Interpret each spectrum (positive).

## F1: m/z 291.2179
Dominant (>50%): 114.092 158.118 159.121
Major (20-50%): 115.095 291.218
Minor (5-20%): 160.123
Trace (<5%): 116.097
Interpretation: Ion formula probably C14H29N2O4+. What was isolated is the M+2 isotope of that ion. RT 0.5 min.

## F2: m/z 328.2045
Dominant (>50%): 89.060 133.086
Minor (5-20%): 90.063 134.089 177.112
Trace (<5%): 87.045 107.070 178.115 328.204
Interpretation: Best structure, with high confidence: heptaethylene glycol, OCCOCCOCCOCCOCCOCCOCCO (C14H30O8, [M+H]+). What was isolated is the M+1 isotope of that ion. RT 1.9 min.

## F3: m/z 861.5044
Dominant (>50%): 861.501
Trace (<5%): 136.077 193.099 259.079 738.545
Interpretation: Ion formula probably C38H78NaO19+. This ion alone may not settle the call. RT 3.5 min.

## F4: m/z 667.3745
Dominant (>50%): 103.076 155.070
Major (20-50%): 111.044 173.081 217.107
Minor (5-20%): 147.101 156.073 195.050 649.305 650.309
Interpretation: Formula: undetermined. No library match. RT 6.0 min.

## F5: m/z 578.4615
Dominant (>50%): 309.278 [C20H37O2+]
Major (20-50%): 310.282
Minor (5-20%): 103.076 [C5H11O2+]
Trace (<5%): 89.060 91.058 147.103 285.014 355.070 356.070 578.462 [precursor]
Interpretation: Ion C31H64NO8+, likely [M+NH4]+ of C31H60O8; structure open. This ion alone may not settle the call. RT 8.9 min.

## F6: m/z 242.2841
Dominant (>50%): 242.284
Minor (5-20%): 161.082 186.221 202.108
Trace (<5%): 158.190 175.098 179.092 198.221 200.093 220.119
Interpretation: Ion formula probably C16H36N+. RT 9.7 min.

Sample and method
Source: Homo sapiens
Mass spectrometer: Q Exactive
Preparation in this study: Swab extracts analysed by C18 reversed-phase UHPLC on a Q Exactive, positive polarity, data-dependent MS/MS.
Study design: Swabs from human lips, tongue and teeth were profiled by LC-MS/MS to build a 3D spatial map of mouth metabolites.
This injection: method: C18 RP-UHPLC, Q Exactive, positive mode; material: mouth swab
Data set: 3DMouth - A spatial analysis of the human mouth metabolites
